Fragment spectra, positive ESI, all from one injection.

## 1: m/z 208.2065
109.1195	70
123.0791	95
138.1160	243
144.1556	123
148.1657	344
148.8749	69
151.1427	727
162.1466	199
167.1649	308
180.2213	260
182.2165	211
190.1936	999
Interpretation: Tentative composition C14H26N+. Much of the strong signal is not assigned to this ion. Retention time: 24.0 min.

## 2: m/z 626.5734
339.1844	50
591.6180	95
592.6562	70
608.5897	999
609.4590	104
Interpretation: Tentative composition C38H76NO5+. A better scan would help confirm this. Much of the strong signal is not assigned to this ion. Retention time: 24.0 min.

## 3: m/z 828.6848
184.0013	999	C3H7NO6P+
185.0127	113
810.8475	132
811.7952	234
Interpretation: C48H95NO7P+; most likely C48H94NO7P as [M+H]+. No structure assigned. A better scan would help confirm this. Retention time: 24.1 min.

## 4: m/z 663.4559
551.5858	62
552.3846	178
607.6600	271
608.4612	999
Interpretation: The ion is C42H64O4P+. A better scan would help confirm this. Much of the strong signal is not assigned to this ion. Retention time: 24.1 min.

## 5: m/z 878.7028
184.0402	999	C11H6NO2+
859.8735	69
860.8231	151
Interpretation: A weak lead: PC 44:3, C52H98NO8P, [M+H-H2O]+. A better scan would help confirm this. Retention time: 24.1 min.

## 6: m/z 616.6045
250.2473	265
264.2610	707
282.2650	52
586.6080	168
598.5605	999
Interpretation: The ion is C41H78NO2+. A better scan would help confirm this. Much of the strong signal is not assigned to this ion. Retention time: 24.2 min.

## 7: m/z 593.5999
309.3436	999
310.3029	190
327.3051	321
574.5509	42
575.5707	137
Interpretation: The ion is C38H77N2O2+. A better scan would help confirm this. Much of the strong signal is not assigned to this ion. Retention time: 24.2 min.

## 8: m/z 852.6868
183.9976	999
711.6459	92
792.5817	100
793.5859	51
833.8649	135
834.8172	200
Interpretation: Tentative composition C50H95NO7P+. A better scan would help confirm this. Much of the strong signal is not assigned to this ion. Retention time: 24.2 min.

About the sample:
Organism or sample type: Homo sapiens
MS platform: LTQ Orbitrap Velos
Preparation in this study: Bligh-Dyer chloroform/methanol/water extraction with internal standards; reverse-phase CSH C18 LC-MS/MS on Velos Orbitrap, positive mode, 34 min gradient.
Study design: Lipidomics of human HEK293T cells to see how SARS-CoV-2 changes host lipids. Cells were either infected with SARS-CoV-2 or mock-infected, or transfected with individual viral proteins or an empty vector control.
Sample: treatment: SARS-CoV-2 infection (USA-WA1/2020); time: 24 h; strain: HEK293T-ACE2; material: cells
Project: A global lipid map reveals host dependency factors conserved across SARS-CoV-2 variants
